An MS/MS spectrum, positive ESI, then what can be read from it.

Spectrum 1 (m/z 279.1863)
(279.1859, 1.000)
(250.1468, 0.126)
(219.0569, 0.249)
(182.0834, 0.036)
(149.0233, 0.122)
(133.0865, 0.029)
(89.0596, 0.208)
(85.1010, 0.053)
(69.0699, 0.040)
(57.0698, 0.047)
By mass alone: 85.1010 C6H13+, 69.0699 C5H9+, 57.0698 C4H9+. tR 7.8 min.

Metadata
Organism or sample type: Streptomyces coelicolor
Mass spectrometer: Orbitrap ID-X
Method: Orbitrap ID-X LC-MS/MS
Extract: butanol
Dataset: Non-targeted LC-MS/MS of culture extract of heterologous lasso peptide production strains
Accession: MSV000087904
